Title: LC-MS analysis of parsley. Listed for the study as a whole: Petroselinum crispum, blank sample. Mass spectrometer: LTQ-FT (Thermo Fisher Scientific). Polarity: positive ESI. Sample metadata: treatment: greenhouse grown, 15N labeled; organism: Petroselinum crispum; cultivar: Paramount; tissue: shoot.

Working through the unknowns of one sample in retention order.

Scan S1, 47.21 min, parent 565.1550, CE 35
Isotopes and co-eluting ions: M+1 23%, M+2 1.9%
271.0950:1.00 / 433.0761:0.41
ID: Tentative composition C26H29O14+. This scan alone may not settle the call.

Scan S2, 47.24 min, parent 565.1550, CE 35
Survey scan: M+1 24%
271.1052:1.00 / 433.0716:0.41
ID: Ion formula C26H29O14+; adduct and structure open. This scan alone may not settle the call. Much of the strong signal is not assigned to this ion.

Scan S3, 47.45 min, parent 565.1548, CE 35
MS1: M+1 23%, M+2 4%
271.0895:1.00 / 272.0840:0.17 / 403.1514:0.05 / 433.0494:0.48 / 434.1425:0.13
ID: Tentative composition C26H29O14+. This scan alone may not settle the call. Much of the strong signal is not assigned to this ion.

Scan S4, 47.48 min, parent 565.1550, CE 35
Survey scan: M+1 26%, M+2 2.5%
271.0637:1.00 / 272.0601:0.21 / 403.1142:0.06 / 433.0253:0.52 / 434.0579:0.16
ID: Tentative composition C26H29O14+. This scan alone may not settle the call.

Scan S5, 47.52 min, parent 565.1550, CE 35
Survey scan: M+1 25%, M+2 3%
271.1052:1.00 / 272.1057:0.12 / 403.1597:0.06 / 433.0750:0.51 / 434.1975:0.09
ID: Tentative composition C26H29O14+. This scan alone may not settle the call. Much of the strong signal is not assigned to this ion.

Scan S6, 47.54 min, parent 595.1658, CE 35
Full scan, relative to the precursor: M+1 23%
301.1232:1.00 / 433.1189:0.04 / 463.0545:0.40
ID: Ion formula C27H31O15+; adduct and structure open. This scan alone may not settle the call.
Annotated peaks: 301.1232 = C21H17O2+

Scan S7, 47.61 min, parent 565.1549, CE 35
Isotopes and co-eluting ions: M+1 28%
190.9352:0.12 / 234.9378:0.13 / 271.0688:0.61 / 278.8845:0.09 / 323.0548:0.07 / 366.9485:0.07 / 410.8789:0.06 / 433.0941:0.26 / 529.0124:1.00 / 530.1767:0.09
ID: Tentative composition C26H29O14+. This scan alone may not settle the call. Much of the strong signal is not assigned to this ion.

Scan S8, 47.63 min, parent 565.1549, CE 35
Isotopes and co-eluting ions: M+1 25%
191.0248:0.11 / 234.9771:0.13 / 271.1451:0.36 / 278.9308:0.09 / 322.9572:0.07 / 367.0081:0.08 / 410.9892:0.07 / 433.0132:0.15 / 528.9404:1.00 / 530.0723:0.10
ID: Ion formula C26H29O14+; adduct and structure open. This scan alone may not settle the call. Much of the strong signal is not assigned to this ion.

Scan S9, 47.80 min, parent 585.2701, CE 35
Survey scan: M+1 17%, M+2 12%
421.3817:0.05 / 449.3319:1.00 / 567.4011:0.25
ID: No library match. Ranked ion formulas (unconfirmed): C23H46N4O9PS+ (38% of fragment height).

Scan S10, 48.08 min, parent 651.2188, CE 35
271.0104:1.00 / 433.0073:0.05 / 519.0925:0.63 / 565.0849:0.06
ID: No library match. Ranked ion formulas (unconfirmed): C33H35N2O12+ (90% of fragment height). The spectrum may be mixed.

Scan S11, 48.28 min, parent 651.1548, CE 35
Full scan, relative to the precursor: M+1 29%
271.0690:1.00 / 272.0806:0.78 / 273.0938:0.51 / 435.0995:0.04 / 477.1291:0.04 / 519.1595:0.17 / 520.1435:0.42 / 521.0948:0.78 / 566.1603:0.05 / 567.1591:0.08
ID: Ion formula C29H31O17+; adduct and structure open. This scan alone may not settle the call.

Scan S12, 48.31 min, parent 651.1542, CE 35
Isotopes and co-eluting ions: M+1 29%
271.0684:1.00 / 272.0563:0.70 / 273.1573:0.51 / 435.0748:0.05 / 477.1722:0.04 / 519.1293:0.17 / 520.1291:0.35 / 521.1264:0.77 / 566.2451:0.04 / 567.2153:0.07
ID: Ion formula C29H31O17+; adduct and structure open. This scan alone may not settle the call.

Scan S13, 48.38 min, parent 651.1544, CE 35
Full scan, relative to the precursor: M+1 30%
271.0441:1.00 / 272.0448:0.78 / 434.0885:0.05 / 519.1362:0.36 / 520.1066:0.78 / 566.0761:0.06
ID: Ion formula C29H31O17+; adduct and structure open. This scan alone may not settle the call.
Annotated peaks: 271.0441 = C11H11O8+; 519.1362 = C21H27O15+; 520.1066 = C20H24O16+•

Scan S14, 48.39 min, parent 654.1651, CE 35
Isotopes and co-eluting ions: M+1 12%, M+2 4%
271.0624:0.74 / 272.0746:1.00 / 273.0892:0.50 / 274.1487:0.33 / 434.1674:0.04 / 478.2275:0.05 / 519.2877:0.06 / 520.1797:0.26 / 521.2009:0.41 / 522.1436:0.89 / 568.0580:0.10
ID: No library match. Ranked ion formulas (unconfirmed): C20H38N3O17P2+ (85% of fragment height).

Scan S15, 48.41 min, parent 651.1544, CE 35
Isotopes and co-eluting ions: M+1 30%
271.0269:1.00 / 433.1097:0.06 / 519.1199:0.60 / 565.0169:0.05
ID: Ion formula C29H31O17+; adduct and structure open. This scan alone may not settle the call.

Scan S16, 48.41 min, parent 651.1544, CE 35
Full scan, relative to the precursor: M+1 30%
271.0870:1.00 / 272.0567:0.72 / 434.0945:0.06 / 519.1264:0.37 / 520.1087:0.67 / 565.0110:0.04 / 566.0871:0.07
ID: Ion formula C29H31O17+; adduct and structure open. This scan alone may not settle the call. Much of the strong signal is not assigned to this ion.

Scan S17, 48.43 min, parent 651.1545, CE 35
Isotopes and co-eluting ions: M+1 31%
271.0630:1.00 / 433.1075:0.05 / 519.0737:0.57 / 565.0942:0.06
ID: Ion formula C29H31O17+; adduct and structure open. This scan alone may not settle the call. Much of the strong signal is not assigned to this ion.

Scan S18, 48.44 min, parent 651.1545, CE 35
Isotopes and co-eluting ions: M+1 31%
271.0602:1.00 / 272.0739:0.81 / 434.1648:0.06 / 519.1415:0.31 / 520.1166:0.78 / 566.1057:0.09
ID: Ion formula C29H31O17+; adduct and structure open. This scan alone may not settle the call.
Annotated peaks: 271.0602 = C15H11O5+

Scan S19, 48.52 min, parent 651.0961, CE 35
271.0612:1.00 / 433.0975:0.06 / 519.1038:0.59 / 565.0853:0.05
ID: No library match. No confident formula. The spectrum may be mixed.
